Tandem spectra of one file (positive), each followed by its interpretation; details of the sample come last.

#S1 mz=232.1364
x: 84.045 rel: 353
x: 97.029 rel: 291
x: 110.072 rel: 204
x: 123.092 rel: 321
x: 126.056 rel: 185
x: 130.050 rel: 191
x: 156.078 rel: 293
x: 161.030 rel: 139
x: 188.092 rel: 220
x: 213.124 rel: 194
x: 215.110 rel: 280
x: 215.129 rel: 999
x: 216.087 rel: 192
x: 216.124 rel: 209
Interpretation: Losses from the precursor: NH3 to 215.110. By mass alone: 84.045 C4H6NO+. Elutes at 188 s.

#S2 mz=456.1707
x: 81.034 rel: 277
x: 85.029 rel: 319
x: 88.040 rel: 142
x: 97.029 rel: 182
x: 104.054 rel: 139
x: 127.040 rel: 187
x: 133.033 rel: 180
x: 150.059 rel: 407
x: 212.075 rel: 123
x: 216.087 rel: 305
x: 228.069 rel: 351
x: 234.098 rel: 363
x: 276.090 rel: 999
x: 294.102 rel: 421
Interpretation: By mass alone: 127.040 C6H7O3+, 97.029 C5H5O2+, 88.040 C3H6NO2+, 85.029 C4H5O2+, 81.034 C5H5O+. Elutes at 188 s.

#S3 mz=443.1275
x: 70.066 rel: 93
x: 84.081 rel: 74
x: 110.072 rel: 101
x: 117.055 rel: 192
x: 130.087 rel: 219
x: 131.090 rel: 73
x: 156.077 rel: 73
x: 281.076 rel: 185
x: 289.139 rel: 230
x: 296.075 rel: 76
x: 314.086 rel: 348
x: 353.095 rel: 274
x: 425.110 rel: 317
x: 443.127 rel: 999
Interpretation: Losses from the precursor: C5H7NO3 to 314.086, C6H10O5 to 281.076. By mass alone: 156.077 C6H10N3O2+, 130.087 C6H12NO2+, 117.055 C5H9O3+, 110.072 C5H8N3+, 84.081 C5H10N+, 70.066 C4H8N+. Elutes at 188 s.

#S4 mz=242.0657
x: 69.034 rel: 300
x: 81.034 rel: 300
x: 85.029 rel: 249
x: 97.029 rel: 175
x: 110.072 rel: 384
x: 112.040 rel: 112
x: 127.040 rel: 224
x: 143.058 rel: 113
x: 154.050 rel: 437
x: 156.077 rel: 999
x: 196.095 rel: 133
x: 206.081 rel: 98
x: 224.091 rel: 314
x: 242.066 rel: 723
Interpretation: Tentative composition C10H12NO6+. This scan alone may not settle the call. Elutes at 188 s.
Peaks:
  69.034 = C4H5O+ loss of C6H7NO5
  81.034 = C5H5O+ loss of C5H7NO5
  85.029 = C4H5O2+ loss of C6H7NO4
  97.029 = C5H5O2+ loss of C5H7NO4
  112.040 = C5H6NO2+ loss of C5H6O4
  127.040 = C6H7O3+ loss of C4H5NO3
  154.050 = C7H8NO3+ loss of C3H4O3
  242.066 = C10H12NO6+ (precursor)

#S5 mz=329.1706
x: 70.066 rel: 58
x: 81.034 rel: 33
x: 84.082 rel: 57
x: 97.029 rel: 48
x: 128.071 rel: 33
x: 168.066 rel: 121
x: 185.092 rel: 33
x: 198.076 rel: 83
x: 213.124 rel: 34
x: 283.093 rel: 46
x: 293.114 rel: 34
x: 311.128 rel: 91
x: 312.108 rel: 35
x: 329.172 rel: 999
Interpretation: By mass alone: 168.066 C8H10NO3+, 128.071 C6H10NO2+, 97.029 C5H5O2+, 84.082 C5H10N+, 81.034 C5H5O+, 70.066 C4H8N+. Elutes at 188 s.

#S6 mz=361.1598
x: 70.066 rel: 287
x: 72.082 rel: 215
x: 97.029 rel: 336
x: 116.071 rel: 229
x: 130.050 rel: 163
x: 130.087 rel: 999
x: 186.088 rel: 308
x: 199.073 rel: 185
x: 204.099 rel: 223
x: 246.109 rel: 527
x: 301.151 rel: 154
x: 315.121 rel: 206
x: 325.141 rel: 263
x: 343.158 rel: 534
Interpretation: Losses from the precursor: 2 H2O to 325.141. By mass alone: 130.087 C6H12NO2+, 130.050 C5H8NO3+, 116.071 C5H10NO2+, 97.029 C5H5O2+, 72.082 C4H10N+, 70.066 C4H8N+. Elutes at 189 s.

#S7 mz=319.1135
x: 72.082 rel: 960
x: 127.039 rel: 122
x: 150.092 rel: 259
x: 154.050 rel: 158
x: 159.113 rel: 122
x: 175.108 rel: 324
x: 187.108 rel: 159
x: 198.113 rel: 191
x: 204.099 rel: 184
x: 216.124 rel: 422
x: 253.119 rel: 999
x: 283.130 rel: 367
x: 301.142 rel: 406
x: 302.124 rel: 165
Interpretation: Tentative composition C12H19N2O8+. Another ion of the same compound would help confirm this. Elutes at 189 s.
Peaks:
  72.082 = C4H10N+
  127.039 = C6H7O3+ loss of C6H12N2O5
  150.092 = C9H12NO+ loss of C3H7NO7
  154.050 = C7H8NO3+ loss of C5H11NO5
  159.113 = C7H15N2O2+ loss of C5H4O6
  175.108 = C7H15N2O3+ loss of C5H4O5
  187.108 = C8H15N2O3+ loss of C4H4O5
  198.113 = C10H16NO3+ loss of C2H3NO5
  216.124 = C10H18NO4+ loss of C2HNO4

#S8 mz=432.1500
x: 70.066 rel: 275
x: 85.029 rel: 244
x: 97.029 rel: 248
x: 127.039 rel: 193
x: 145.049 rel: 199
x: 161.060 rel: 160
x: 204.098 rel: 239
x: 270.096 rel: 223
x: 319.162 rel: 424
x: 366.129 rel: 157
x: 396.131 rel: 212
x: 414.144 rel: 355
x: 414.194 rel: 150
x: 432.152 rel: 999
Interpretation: Losses from the precursor: 2 H2O to 396.131. By mass alone: 127.039 C6H7O3+, 97.029 C5H5O2+, 85.029 C4H5O2+, 70.066 C4H8N+. Elutes at 189 s.

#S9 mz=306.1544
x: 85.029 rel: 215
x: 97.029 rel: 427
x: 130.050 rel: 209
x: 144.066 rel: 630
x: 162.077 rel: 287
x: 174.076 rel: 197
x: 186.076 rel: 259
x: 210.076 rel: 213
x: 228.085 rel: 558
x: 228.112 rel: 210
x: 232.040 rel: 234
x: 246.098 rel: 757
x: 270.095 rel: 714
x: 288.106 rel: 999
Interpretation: Tentative composition C13H24NO7+. Elutes at 189 s.
Peaks:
  85.029 = C4H5O2+
  97.029 = C5H5O2+
  130.050 = C5H8NO3+ loss of C8H16O4
  144.066 = C6H10NO3+ loss of C7H14O4
  162.077 = C6H12NO4+ loss of C7H12O3
  174.076 = C7H12NO4+ loss of C6H12O3
  186.076 = C8H12NO4+ loss of C5H12O3
  210.076 = C10H12NO4+ loss of C3H12O3
  246.098 = C10H16NO6+ loss of C3H8O

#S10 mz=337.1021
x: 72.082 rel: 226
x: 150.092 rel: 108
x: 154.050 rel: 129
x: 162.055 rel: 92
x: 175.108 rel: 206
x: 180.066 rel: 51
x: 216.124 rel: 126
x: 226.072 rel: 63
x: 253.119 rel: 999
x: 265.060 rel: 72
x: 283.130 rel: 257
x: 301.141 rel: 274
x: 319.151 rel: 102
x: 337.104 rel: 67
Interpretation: By mass alone: 154.050 C7H8NO3+, 150.092 C9H12NO+, 72.082 C4H10N+. Formula candidates: C15H17N2O7+ 0.47. Elutes at 189 s.

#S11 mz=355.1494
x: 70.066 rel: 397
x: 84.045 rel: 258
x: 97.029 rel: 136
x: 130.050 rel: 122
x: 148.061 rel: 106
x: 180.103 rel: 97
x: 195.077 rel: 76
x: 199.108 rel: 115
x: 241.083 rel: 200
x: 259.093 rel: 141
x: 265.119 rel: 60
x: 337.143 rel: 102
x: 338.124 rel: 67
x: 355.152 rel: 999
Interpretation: Tentative composition C16H23N2O7+. Another ion of the same compound would help confirm this. Elutes at 189 s.
Peaks:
  70.066 = C4H8N+
  84.045 = C4H6NO+
  97.029 = C5H5O2+
  130.050 = C5H8NO3+
  148.061 = C5H10NO4+
  180.103 = C10H14NO2+ loss of C6H9NO5
  195.077 = C9H11N2O3+ loss of C7H12O4
  199.108 = C9H15N2O3+ loss of C7H8O4
  241.083 = C10H13N2O5+ loss of C6H10O2
  259.093 = C10H15N2O6+ loss of C6H8O
  265.119 = C13H17N2O4+ loss of C3H6O3
  338.124 = C16H20NO7+ loss of NH3
  355.152 = C16H23N2O7+ (precursor)

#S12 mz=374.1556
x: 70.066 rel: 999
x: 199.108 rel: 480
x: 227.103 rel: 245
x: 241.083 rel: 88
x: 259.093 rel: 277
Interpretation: Tentatively Pro-Glu-Glu, O=C(O)CCC(NC(=O)C(CCC(=O)O)NC(=O)C1CCCN1)C(=O)O or a related isomer (C15H23N3O8, [M+H]+). Elutes at 189 s.
Peaks:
  70.066 = C4H8N+
  199.108 = C9H15N2O3+ loss of C6H9NO5
  227.103 = C10H15N2O4+ loss of C5H9NO4
  241.083 = C10H13N2O5+ loss of C5H11NO3
  259.093 = C10H15N2O6+ loss of C5H9NO2
Possible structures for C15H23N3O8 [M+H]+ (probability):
  Pro-Glu-Glu, O=C(O)CCC(NC(=O)C(CCC(=O)O)NC(=O)C1CCCN1)C(=O)O: 0.57
  other: 0.43

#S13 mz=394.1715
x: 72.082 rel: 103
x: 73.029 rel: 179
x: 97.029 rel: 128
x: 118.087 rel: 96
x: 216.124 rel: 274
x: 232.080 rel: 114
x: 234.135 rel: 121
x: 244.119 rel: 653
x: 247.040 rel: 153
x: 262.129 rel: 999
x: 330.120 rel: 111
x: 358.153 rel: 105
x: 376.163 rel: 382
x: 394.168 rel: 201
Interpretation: Tentative composition C16H28NO10+. Elutes at 189 s.
Peaks:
  72.082 = C4H10N+
  73.029 = C3H5O2+
  97.029 = C5H5O2+
  118.087 = C5H12NO2+
  216.124 = C10H18NO4+ loss of C6H10O6
  234.135 = C10H20NO5+ loss of C6H8O5
  244.119 = C11H18NO5+ loss of C5H10O5
  262.129 = C11H20NO6+ loss of C5H8O4
  330.120 = C14H20NO8+ loss of C2H8O2
  358.153 = C16H24NO8+ loss of 2 H2O
  394.168 = C16H28NO10+ (precursor)

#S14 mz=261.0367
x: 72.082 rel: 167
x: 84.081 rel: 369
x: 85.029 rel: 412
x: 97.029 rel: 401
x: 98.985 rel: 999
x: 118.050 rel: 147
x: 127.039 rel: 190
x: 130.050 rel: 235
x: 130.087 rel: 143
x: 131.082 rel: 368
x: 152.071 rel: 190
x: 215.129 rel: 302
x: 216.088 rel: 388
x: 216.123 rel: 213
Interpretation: Losses from the precursor: C6H10O5 to 98.985. By mass alone: 130.050 C5H8NO3+, 127.039 C6H7O3+, 118.050 C4H8NO3+, 97.029 C5H5O2+, 85.029 C4H5O2+. Elutes at 190 s.

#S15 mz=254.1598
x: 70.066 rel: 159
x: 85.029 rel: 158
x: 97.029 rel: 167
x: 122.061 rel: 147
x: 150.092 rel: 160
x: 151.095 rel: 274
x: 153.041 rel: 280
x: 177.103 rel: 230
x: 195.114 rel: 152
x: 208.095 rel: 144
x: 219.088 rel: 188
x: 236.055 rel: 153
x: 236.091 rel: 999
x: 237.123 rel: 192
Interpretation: Ion formula C10H24NO6+; adduct and structure open. Another ion of the same compound would help confirm this. Elutes at 190 s.

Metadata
Source given for the study: cereal vinegar sediment (food)
Mass spectrometer: Q Exactive HF-X
Preparation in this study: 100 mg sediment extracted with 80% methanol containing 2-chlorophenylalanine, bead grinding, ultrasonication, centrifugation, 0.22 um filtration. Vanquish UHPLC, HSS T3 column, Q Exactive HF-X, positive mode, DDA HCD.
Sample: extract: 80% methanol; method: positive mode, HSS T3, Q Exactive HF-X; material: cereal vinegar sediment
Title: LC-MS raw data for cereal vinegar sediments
